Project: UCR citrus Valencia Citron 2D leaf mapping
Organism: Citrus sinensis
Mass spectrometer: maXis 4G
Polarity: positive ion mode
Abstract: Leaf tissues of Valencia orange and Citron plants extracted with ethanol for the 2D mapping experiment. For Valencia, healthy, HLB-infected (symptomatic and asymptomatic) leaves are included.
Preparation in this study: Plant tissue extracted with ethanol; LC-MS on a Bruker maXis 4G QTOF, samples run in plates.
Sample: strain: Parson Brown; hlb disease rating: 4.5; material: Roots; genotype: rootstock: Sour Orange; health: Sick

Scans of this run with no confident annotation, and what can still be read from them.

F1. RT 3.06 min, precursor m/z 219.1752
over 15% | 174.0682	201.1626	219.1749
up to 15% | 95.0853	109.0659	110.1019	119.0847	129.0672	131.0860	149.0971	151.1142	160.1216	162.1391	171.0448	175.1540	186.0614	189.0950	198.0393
Ion formula probably C15H23O+.

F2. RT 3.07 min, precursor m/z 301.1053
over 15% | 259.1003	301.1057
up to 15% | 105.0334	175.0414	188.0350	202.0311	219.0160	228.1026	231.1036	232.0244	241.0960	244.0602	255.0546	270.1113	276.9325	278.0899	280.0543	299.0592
The ion is C15H18NaO5+. Another ion of the same compound would help confirm this.

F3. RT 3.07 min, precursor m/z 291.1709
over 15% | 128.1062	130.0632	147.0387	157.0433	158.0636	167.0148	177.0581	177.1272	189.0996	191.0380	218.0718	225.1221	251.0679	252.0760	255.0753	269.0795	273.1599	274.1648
Ion formula probably C16H23N2O3+. Some main peaks are unassigned, so the spectrum may be mixed.

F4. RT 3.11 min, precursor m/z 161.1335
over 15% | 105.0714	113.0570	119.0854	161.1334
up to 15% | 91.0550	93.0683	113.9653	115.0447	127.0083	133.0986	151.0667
Ion formula probably C12H17+. Confidence 0.68.
Peaks:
161.1334 precursor
119.0854 C9H11+ (loss of C3H6)
105.0714 C8H9+ (loss of C4H8)
91.0550 C7H7+ (loss of C5H10)

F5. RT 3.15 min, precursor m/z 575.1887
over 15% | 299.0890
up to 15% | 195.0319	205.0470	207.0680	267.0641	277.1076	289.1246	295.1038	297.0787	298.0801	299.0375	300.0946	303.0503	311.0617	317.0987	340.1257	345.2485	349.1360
Ion formula probably C30H32NaO10+. Confidence 0.58.
Peaks:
317.0987 C15H18NaO6+

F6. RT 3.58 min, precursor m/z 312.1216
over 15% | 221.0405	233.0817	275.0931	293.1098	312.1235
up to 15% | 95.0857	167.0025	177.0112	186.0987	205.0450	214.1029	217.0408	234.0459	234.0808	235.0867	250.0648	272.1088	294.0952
The ion is C16H19NNaO4+. Another ion of the same compound would help confirm this.

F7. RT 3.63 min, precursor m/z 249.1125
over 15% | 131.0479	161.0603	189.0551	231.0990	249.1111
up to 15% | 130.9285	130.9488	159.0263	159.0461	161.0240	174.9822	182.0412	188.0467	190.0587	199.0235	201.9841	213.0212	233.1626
Ion formula probably C14H17O4+. A better scan would help confirm this. Confidence 0.81.
Peaks:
249.1111 precursor
189.0551 C11H9O3+ (loss of C3H8O)
161.0603 C10H9O2+ (loss of C4H8O2)
161.0240 C9H5O3+ (loss of C5H12O)

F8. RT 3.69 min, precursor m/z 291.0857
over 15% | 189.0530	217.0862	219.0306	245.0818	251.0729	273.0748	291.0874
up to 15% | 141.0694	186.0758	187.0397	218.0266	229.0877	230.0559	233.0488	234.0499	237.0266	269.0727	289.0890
Ion C15H15O6+, likely [M+H]+ of C15H14O6; structure open. Confidence 0.78.
Peaks:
291.0874 precursor
273.0748 C15H13O5+ (loss of H2O)
245.0818 C14H13O4+ (loss of CH2O2)
229.0877 C14H13O3+ (loss of CH2O3)
219.0306 C11H7O5+ (loss of C4H8O)
217.0862 C13H13O3+ (loss of C2H2O3)
187.0397 C11H7O3+ (loss of C4H8O3)
141.0694 C11H9+ (loss of C4H6O6)

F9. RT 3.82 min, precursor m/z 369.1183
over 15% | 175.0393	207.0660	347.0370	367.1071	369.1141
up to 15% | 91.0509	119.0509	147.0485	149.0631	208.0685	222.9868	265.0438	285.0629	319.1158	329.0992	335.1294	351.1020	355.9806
Ion C17H21O9+, likely [M+H]+ of C17H20O9; structure open. Confidence 0.82.
Peaks:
285.0629 C12H13O8+ (loss of C5H8O)
207.0660 C11H11O4+ (loss of C6H10O5)
175.0393 C10H7O3+ (loss of C7H14O6)
119.0509 C8H7O+

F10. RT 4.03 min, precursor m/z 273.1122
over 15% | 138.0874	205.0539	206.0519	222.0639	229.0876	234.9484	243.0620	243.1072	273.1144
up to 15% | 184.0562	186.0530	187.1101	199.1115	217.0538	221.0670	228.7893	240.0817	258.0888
Ion formula probably C16H17O4+. Some main peaks are unassigned, so the spectrum may be mixed.

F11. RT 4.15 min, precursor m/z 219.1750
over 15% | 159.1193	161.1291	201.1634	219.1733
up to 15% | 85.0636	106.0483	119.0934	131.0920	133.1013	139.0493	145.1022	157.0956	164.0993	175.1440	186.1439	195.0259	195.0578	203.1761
Ion formula probably C15H23O+.

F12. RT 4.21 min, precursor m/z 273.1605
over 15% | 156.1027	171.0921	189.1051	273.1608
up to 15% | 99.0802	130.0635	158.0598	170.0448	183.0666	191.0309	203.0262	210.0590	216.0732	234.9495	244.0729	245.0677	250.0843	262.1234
Ion formula probably C16H21N2O2+. Confidence 0.66.
Peaks:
273.1608 precursor
171.0921 C11H11N2+ (loss of C5H10O2)
158.0598 C10H8NO+ (loss of C6H13NO)
156.1027 C8H14NO2+ (loss of C8H7N)
99.0802 C6H11O+ (loss of C10H10N2O)

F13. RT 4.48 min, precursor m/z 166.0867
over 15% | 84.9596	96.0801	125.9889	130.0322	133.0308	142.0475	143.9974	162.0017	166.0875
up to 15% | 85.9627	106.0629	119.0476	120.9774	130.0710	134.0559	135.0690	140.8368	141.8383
Ion formula probably C9H12NO2+. Some main peaks are unassigned, so the spectrum may be mixed.

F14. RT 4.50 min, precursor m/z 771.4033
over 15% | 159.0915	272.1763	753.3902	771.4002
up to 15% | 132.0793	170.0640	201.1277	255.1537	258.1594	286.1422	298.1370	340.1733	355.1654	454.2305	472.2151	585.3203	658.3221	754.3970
Neutral losses: H2O to 753.3902.

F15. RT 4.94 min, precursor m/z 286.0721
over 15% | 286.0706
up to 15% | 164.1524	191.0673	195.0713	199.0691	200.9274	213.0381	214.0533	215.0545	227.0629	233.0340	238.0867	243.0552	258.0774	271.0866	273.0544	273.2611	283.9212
Neutral losses: CO to 258.0774.
